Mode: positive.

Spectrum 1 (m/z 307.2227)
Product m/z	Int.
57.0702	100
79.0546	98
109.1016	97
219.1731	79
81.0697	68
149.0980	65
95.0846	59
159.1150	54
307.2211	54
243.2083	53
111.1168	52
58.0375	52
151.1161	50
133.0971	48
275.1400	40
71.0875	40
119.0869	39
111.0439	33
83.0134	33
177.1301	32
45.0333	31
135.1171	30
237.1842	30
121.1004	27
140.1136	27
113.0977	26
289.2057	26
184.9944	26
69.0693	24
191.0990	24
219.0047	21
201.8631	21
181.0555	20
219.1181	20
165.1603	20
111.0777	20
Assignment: Small ions: 135.1171 C10H15+, 111.1168 C8H15+, 109.1016 C8H13+, 83.0134 C4H3O2+, 81.0697 C6H9+, 79.0546 C6H7+, 69.0693 C5H9+, 57.0702 C4H9+, 45.0333 C2H5O+.

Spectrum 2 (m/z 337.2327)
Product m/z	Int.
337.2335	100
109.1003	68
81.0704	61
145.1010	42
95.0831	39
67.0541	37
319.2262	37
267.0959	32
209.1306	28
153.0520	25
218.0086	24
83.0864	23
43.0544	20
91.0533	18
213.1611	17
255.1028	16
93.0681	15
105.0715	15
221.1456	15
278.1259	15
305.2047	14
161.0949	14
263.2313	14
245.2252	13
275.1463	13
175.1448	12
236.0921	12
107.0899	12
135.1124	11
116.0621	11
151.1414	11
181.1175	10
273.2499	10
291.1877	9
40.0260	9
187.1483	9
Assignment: Losses from the precursor: CH4O to 305.2047, C2H2O3 to 263.2313. Small ions: 145.1010 C11H13+, 83.0864 C6H11+, 81.0704 C6H9+, 67.0541 C5H7+, 43.0544 C3H7+.

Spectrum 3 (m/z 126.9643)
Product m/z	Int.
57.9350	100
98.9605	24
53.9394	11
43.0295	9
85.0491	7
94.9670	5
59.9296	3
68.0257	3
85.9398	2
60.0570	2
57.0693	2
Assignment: Likely inorganic or metal-containing ion. (p = 0.80).

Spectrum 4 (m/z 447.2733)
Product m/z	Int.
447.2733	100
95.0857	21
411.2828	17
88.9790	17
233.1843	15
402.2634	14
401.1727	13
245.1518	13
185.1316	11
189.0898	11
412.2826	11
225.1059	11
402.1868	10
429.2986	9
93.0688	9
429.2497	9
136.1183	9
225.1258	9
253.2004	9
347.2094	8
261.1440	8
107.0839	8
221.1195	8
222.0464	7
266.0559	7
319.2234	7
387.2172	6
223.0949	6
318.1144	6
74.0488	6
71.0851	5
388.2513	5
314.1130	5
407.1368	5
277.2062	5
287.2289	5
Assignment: Small ions: 95.0857 C7H11+, 71.0851 C5H11+.

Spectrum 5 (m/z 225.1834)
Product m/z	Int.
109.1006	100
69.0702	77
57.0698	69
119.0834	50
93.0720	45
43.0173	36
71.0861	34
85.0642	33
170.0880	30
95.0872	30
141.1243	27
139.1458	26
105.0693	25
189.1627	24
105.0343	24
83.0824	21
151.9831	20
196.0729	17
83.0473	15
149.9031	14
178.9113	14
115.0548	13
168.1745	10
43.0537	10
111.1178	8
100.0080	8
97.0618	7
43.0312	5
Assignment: Losses from the precursor: 2 H2O to 189.1627. Small ions: 168.1745 C11H22N+, 109.1006 C8H13+, 71.0861 C5H11+, 69.0702 C5H9+, 57.0698 C4H9+, 43.0537 C3H7+, 43.0173 C2H3O+. Candidate ion formulas, none certain: C14H25O2+, score 0.20.

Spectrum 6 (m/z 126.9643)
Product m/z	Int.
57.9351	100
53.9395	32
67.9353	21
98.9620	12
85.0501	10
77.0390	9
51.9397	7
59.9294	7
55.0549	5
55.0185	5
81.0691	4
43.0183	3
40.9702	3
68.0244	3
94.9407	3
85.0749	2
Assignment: Likely inorganic or metal-containing ion. (p = 0.80).

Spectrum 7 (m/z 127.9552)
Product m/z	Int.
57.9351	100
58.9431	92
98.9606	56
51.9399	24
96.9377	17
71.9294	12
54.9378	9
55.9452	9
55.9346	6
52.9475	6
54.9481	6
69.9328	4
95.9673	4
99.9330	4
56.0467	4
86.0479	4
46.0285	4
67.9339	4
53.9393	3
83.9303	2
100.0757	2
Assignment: Likely inorganic or metal-containing ion. (p = 0.80).

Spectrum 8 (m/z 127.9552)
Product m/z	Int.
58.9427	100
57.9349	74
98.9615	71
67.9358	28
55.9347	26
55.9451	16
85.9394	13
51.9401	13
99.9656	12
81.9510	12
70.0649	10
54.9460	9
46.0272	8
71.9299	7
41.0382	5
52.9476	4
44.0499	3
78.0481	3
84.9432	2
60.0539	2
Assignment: Likely inorganic or metal-containing ion. (p = 0.80).

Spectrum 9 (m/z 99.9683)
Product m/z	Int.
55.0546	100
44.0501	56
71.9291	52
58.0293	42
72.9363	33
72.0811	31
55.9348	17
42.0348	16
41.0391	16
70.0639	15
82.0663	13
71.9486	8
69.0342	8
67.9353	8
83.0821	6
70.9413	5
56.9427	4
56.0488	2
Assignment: No annotation.

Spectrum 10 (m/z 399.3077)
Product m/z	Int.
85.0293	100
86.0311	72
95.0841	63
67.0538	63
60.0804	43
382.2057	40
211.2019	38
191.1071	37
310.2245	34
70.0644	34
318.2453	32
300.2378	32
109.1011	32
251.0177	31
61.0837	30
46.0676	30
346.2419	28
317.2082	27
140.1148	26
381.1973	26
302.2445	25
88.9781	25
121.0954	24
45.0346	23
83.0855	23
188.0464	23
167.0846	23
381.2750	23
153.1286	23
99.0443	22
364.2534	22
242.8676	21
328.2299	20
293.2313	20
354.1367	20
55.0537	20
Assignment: Small ions: 109.1011 C8H13+, 85.0293 C4H5O2+, 83.0855 C6H11+, 70.0644 C4H8N+, 67.0538 C5H7+, 60.0804 C3H10N+, 55.0537 C4H7+, 45.0346 C2H5O+. Commonly read as 85.0293 (the acylcarnitine marker), 70.0644 (proline immonium), though other structures fit.

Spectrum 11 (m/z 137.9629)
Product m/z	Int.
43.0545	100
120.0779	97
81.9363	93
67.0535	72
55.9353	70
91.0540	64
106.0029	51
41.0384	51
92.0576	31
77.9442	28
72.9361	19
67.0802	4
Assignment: Likely inorganic or metal-containing ion. This scan alone may not settle the call. (p = 0.73).

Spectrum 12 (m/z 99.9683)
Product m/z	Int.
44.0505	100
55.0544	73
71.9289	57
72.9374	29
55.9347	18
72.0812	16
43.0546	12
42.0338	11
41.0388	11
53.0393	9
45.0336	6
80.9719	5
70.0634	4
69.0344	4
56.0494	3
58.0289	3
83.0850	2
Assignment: Unassigned.

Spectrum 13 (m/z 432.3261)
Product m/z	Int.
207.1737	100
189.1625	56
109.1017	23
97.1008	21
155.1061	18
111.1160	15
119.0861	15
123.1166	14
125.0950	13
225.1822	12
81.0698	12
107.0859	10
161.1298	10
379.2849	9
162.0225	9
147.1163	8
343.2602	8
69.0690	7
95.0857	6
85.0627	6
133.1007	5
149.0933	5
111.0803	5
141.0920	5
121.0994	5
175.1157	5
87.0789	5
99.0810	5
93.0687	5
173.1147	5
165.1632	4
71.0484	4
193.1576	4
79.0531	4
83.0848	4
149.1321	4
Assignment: Small ions: 147.1163 C11H15+, 141.0920 C8H13O2+, 133.1007 C10H13+, 123.1166 C9H15+, 119.0861 C9H11+, 111.1160 C8H15+, 109.1017 C8H13+, 107.0859 C8H11+, 97.1008 C7H13+, 95.0857 C7H11+, 81.0698 C6H9+, 69.0690 C5H9+.

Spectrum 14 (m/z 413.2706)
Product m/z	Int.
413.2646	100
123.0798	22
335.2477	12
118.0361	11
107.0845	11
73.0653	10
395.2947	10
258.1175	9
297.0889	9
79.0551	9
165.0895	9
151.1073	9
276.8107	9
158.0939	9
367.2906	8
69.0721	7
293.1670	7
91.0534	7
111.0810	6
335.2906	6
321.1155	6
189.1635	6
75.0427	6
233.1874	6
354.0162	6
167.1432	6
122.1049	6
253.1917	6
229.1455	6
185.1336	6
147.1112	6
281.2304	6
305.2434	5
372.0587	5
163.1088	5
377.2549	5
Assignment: Small ions: 151.1073 C5H15N2O3+, 111.0810 C7H11O+, 79.0551 C6H7+, 73.0653 C4H9O+.

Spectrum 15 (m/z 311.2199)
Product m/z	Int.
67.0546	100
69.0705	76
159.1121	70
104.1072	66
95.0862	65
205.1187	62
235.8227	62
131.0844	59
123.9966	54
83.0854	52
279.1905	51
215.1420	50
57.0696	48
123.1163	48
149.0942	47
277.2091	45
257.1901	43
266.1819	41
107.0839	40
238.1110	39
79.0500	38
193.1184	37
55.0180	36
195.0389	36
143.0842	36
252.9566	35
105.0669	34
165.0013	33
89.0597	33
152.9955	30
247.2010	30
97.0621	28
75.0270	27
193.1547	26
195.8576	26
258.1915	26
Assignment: Small ions: 123.1163 C9H15+, 104.1072 C5H14NO+, 95.0862 C7H11+, 89.0597 C4H9O2+, 83.0854 C6H11+, 69.0705 C5H9+, 67.0546 C5H7+, 57.0696 C4H9+, 55.0180 C3H3O+. Commonly read as 104.1072 (choline), 89.0597 (polyethylene glycol unit), though other structures fit.

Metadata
Species: Homo sapiens
MS platform: 6545 Q-TOF LC/MS
Study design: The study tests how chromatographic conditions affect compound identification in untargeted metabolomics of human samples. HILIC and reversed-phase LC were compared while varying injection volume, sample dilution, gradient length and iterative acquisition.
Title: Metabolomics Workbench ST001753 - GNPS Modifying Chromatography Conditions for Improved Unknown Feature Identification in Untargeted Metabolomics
